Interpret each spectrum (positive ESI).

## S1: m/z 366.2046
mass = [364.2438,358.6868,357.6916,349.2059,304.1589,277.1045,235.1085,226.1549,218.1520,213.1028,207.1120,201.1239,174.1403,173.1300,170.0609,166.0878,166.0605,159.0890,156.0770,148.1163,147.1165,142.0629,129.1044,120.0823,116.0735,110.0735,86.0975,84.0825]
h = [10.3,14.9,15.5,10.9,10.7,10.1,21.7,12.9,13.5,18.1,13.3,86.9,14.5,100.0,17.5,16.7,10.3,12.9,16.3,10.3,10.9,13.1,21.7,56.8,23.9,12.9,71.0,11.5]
ion = ["","","","","","","C12H15N2O3+","","","","","C9H17N2O3+","C13H18+•","C8H17N2O2+","C11H8NO+","C9H12NO2+","","","C6H10N3O2+","","C11H15+","","","C8H10N+","","","C5H12N+",""]
Annotation: Tentative composition C18H28N3O5+. This scan alone may not settle the call. Retention 202 s.
Ranked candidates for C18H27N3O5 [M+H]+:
  16% Ser-Leu-Phe, CC(C)CC(NC(=O)C(N)CO)C(=O)NC(Cc1ccccc1)C(=O)O
  13% Ser-Ile-Phe, CCC(C)C(NC(=O)C(N)CO)C(=O)NC(Cc1ccccc1)C(=O)O
  5% Leu-Ser-Phe, CC(C)CC(N)C(=O)NC(CO)C(=O)NC(Cc1ccccc1)C(=O)O
  66% not listed

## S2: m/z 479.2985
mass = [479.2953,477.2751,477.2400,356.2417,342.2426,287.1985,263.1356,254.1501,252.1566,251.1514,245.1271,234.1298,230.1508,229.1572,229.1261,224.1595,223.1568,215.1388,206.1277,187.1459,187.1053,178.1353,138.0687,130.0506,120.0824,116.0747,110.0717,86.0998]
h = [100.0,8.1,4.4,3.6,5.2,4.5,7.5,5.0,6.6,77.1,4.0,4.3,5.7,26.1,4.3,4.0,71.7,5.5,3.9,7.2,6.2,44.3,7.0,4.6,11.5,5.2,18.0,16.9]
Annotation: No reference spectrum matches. No formula scored well. By mass alone: 130.0506 C5H8NO3+, 110.0717 C5H8N3+. Commonly read as 110.0717 (histidine immonium), though other structures fit. Retention 206 s.

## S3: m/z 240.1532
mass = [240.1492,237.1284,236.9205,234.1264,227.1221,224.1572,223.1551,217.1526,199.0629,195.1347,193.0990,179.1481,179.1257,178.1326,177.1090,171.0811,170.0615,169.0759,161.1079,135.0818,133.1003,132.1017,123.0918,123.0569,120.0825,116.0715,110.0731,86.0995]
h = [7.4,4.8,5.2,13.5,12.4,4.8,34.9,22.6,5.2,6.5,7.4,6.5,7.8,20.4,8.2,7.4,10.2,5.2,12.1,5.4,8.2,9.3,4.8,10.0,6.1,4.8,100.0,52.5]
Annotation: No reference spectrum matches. No formula scored well. Retention 207 s.

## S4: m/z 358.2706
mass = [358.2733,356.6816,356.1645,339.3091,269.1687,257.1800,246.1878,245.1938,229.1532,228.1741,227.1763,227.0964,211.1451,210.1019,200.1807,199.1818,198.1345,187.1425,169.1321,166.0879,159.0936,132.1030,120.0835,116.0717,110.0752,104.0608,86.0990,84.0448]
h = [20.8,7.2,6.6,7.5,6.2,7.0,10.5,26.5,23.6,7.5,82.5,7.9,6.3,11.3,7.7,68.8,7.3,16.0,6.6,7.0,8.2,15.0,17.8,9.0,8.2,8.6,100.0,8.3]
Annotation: Tentative composition C18H36N3O4+. Retention 212 s.

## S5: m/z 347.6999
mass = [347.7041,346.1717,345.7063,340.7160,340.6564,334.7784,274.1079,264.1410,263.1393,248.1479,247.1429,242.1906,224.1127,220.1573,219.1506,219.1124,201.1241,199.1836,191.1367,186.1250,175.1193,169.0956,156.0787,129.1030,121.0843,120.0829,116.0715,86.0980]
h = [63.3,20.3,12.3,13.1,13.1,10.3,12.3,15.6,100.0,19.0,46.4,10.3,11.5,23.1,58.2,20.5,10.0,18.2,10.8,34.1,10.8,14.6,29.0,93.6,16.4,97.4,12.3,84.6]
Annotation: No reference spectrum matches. No formula scored well. By mass alone: 129.1030 C6H13N2O+, 116.0715 C5H10NO2+. Retention 213 s.

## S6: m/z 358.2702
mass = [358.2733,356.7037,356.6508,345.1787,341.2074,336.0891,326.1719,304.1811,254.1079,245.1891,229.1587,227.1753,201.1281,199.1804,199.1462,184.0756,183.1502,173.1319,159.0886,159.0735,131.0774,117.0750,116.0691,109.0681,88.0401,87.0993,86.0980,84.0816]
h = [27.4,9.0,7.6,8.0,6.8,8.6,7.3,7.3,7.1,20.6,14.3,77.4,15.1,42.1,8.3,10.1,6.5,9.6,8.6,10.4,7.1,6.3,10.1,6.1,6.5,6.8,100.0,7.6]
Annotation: Ion C18H36N3O4+, likely [M+H]+ of C18H35N3O4; structure open. Retention 218 s.

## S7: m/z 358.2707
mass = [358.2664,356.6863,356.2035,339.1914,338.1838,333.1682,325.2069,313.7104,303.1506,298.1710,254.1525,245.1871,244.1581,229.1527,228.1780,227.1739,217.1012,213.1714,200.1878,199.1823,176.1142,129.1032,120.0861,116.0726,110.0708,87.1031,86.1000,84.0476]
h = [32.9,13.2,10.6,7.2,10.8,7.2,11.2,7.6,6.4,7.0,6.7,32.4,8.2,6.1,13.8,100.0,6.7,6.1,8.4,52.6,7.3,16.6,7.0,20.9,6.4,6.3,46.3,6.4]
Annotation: Tentative composition C18H36N3O4+. This scan alone may not settle the call. Retention 219 s.

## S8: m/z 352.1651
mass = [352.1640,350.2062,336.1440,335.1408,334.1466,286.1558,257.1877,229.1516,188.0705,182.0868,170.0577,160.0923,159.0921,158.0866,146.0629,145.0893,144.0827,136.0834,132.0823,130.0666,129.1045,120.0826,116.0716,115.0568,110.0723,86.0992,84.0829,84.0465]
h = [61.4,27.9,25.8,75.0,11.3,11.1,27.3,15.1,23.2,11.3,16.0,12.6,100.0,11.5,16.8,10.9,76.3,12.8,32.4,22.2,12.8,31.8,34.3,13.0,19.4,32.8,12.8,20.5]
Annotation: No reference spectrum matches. No formula scored well. Losses from the precursor: NH3 to 335.1408. By mass alone: 159.0921 C10H11N2+, 116.0716 C5H10NO2+. Commonly read as 159.0921 (tryptophan immonium), though other structures fit. Retention 220 s.

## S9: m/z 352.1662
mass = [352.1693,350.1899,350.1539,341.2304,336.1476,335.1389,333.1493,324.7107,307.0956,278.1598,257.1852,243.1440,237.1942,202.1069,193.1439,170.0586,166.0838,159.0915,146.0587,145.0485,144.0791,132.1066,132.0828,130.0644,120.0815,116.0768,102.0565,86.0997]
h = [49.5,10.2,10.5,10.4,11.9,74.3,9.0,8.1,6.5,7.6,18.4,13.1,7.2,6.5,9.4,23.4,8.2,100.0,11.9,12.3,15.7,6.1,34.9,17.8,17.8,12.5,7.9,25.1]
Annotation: Composition C20H22N3O3+; not identified further. This scan alone may not settle the call. Retention 222 s.

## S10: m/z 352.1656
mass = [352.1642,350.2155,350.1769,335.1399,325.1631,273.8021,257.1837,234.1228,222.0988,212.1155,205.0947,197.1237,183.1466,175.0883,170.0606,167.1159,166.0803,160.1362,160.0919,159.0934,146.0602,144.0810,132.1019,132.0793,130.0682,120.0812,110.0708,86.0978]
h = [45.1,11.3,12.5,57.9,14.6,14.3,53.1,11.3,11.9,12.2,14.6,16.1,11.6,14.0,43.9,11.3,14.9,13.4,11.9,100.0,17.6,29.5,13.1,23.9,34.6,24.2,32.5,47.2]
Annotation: Composition C20H22N3O3+; not identified further. Some main peaks are unassigned, so the spectrum may be mixed. Retention 223 s.

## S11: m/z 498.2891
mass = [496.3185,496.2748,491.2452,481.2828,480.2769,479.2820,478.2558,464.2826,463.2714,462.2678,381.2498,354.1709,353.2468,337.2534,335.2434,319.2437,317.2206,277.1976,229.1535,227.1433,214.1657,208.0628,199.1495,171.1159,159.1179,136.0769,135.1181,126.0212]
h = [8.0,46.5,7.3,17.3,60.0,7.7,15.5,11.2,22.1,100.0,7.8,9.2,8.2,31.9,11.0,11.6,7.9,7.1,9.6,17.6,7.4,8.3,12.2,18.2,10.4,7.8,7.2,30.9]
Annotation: Composition C26H44NO6S+; not identified further. Retention 223 s.

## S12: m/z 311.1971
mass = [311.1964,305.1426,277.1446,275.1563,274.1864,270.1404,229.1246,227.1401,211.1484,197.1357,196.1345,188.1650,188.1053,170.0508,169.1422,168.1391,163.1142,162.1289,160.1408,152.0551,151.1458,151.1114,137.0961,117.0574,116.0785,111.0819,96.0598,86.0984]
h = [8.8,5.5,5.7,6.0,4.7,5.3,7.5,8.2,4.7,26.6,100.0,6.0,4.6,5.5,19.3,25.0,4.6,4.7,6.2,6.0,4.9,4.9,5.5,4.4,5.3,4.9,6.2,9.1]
ion = ["C16H27N2O4+ precursor","","","","","","","C11H19N2O3+","","","C11H18NO2+","C10H22NO2+","","","","C10H18NO+","","C11H16N+","","","","","C9H13O+","","","C7H11O+","",""]
Annotation: Ion C16H27N2O4+, likely [M+H]+ of C16H26N2O4; structure open. Retention 226 s.

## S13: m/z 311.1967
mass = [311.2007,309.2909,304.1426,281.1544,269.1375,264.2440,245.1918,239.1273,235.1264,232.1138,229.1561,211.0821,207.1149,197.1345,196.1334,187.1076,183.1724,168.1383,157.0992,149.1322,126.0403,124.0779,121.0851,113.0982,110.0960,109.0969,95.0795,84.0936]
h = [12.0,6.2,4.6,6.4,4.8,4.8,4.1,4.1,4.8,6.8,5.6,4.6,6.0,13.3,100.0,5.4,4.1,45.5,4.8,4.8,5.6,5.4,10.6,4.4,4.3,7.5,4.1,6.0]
ion = ["C16H27N2O4+ precursor","","","","","","","","","","C11H21N2O3+","","","","C11H18NO2+","","","C10H18NO+","","C11H17+","","","","","C7H12N+","","",""]
Annotation: Ion C16H27N2O4+, likely [M+H]+ of C16H26N2O4; structure open. Retention 227 s.

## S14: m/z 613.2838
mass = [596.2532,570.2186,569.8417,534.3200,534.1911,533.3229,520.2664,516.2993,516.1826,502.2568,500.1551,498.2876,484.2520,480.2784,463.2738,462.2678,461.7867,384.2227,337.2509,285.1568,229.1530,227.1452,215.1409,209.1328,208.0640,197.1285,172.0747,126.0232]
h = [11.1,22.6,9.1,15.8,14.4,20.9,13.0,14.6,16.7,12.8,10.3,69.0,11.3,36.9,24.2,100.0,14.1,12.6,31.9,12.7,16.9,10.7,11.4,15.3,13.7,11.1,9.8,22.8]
ion = ["","","","","","C26H47NO10+•","C24H44N2O6S2+•","","","","","","C25H40O7S+•","","","","","C20H34NO4S+","C19H33N2O3+","C11H25O8+","","","C10H19N2O3+","","","C10H17N2O2+","","C2H8NO3S+"]
Annotation: Tentative composition C26H49N2O10S2+. Retention 227 s.
Ranked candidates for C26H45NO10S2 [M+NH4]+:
  7% 3-Sulfocholyltaurine, CC(CCC(=O)NCCS(=O)(=O)O)C1CCC2C3C(O)CC4CC(OS(=O)(=O)O)CCC4(C)C3CC(O)C12C
  4% CC(CCC(=O)NCCS(=O)(=O)O)C1CCC2C3C(OS(=O)(=O)O)CC4CC(O)CCC4(C)C3CC(O)C12C
  89% not listed

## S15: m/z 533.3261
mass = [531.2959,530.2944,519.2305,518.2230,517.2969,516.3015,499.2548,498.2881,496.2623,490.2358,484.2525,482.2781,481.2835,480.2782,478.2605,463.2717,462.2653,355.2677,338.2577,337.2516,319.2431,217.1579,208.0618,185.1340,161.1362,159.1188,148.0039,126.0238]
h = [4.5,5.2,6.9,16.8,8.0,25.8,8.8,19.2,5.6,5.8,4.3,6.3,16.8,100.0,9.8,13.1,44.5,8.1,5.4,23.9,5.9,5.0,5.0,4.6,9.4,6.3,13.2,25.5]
ion = ["","","","","C25H45N2O7S+","C26H46NO7S+","","","","","","","","C26H42NO5S+","","","","C21H39O2S+","","C19H33N2O3+","","","C10H10NO4+","C14H17+","C9H21S+","","",""]
Annotation: Tentatively taurohyocholic acid, CC(CCC(=O)NCCS(=O)(=O)O)C1CCC2C3C(O)C(O)C4CC(O)CCC4(C)C3CCC12C or a related isomer (C26H45NO7S, [M+NH4]+). Class: Steroids and steroid derivatives. Retention 231 s.
Ranked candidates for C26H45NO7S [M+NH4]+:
  14% taurohyocholic acid, CC(CCC(=O)NCCS(=O)(=O)O)C1CCC2C3C(O)C(O)C4CC(O)CCC4(C)C3CCC12C
  86% not listed

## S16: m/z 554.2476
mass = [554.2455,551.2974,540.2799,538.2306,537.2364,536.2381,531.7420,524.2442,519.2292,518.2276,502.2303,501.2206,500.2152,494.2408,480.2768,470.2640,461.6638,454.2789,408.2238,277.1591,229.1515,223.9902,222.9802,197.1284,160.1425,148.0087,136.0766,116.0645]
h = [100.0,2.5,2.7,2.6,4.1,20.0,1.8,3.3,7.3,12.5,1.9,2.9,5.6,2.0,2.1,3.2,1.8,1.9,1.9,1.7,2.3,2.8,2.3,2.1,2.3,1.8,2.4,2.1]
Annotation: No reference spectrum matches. No formula scored well. Losses from the precursor: H2O to 536.2381, 2 H2O to 518.2276. By mass alone: 136.0766 C8H10NO+. Retention 231 s.

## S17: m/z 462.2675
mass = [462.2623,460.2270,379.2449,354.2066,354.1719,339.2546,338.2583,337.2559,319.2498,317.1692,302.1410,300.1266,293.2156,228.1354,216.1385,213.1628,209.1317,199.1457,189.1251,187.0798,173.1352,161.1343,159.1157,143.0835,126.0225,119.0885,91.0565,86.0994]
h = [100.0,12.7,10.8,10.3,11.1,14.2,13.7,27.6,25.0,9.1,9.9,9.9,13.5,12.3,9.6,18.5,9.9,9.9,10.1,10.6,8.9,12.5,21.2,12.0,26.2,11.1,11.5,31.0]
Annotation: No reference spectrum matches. No formula scored well. Retention 239 s.

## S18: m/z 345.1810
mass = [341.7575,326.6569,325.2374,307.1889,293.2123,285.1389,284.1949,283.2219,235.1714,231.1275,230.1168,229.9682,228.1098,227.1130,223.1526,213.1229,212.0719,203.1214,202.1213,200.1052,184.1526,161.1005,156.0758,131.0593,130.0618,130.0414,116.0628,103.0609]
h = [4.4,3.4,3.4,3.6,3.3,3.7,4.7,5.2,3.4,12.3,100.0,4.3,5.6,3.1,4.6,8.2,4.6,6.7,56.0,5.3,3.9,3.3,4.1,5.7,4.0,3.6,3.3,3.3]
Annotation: Tentative composition C19H25N2O4+. This scan alone may not settle the call. Retention 239 s.

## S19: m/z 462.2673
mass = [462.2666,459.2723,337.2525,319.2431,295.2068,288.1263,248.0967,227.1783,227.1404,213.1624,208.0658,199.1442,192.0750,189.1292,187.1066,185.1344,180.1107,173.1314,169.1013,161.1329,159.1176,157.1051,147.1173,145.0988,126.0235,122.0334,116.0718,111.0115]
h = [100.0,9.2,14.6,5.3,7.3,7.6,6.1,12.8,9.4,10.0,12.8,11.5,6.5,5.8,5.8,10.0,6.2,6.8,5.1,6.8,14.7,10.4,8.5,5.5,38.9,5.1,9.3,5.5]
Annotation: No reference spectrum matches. No formula scored well. By mass alone: 169.1013 C13H13+, 161.1329 C12H17+, 159.1176 C12H15+, 147.1173 C11H15+, 116.0718 C5H10NO2+. Retention 244 s.

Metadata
Sample origin: Mus musculus
MS platform: maXis
Study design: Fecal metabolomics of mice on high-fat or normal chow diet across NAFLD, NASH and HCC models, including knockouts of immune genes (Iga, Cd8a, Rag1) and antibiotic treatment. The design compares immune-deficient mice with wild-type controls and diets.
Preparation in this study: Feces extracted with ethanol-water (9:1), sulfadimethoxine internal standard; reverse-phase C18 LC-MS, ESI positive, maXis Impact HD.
Time: 11 months
Method: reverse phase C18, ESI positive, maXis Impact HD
Treatment: high-fat diet
Extract: ethanol-water (9:1)
Strain: C57Bl/6
Antibiotics: none
Material: feces
Genotype: Cd8a knockout
Health: SI, NASH, obese, CD8KO
Dataset: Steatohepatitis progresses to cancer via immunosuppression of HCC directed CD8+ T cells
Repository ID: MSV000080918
